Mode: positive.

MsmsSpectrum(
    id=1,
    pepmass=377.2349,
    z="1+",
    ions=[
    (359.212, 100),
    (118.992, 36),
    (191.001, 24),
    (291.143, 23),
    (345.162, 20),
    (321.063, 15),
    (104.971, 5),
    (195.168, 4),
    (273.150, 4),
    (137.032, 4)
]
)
Ion formula C19H37O5S+; adduct and structure open. This scan alone may not settle the call. Some main peaks are unassigned, so the spectrum may be mixed. Retention 7.4 min.

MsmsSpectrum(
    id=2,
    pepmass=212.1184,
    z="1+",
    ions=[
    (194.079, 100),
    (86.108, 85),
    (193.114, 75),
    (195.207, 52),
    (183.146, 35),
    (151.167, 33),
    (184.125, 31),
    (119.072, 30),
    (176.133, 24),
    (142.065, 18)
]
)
Neutral losses: CO to 184.125. Fragments with one fitting formula: 142.065 C10H8N+. No formula scored well. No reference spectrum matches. Retention 2.9 min.

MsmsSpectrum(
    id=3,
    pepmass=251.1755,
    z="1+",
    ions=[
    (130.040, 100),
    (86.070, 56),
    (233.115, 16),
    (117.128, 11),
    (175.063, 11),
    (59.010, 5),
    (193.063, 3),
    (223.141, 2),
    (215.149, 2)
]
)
Fragments with one fitting formula: 117.128 C7H17O+. No formula scored well. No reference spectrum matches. Retention 2.9 min.

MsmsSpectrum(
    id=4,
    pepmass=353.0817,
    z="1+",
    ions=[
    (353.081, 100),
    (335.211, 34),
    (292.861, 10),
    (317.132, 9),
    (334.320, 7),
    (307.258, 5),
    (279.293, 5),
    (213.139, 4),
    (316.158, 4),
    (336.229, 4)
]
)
Tentative composition C18H18NaO4S+. Another ion of the same compound would help confirm this. Retention 3.5 min.

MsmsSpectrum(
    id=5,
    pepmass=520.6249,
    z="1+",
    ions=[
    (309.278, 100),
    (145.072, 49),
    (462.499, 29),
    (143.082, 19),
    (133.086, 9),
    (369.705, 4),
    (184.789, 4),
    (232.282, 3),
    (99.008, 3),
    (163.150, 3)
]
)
Fragments with one fitting formula: 143.082 C6H11N2O2+, 133.086 C6H13O3+. No formula scored well. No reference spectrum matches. Retention 9.8 min.

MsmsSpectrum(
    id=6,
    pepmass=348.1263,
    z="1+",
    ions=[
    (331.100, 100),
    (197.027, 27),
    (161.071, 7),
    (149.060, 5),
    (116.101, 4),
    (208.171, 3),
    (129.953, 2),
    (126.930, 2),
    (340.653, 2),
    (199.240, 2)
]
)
Tentative composition C18H22NO4S+. Another ion of the same compound would help confirm this. Retention 3.5 min.
Peak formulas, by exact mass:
  m/z 331.100 C18H19O4S+
  m/z 197.027 C9H9O3S+
  m/z 149.060 C9H9O2+

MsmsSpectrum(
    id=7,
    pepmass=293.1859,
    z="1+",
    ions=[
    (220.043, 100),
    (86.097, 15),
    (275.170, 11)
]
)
Tentative composition C16H25N2O3+. Some main peaks are unassigned, so the spectrum may be mixed. Retention 3.7 min.

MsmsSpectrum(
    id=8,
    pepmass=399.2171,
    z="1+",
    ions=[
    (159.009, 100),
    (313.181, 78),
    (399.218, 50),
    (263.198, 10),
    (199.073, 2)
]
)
Tentative composition C19H36NaO5S+. Retention 7.3 min.
Peak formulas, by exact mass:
  m/z 399.218 C19H36NaO5S+ (precursor)
  m/z 313.181 C15H30NaO3S+
  m/z 263.198 C15H28NaO2+
  m/z 159.009 C4H8NaO3S+

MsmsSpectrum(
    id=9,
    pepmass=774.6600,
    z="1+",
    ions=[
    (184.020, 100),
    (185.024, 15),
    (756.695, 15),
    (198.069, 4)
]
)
Tentative composition C48H88NO6+. Some main peaks are unassigned, so the spectrum may be mixed. Retention 22.6 min.

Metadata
MS platform: LTQ Velos ETD
Preparation in this study: Modified Folch (MPLEx) extraction of 200 µL CSF; lipids reconstituted in methanol, CSH C18 UPLC, Velos-ETD Orbitrap, positive mode, HCD and CID fragmentation.
Run type: pooled QC
Method: lipidomics LC-MS/MS positive mode
Project: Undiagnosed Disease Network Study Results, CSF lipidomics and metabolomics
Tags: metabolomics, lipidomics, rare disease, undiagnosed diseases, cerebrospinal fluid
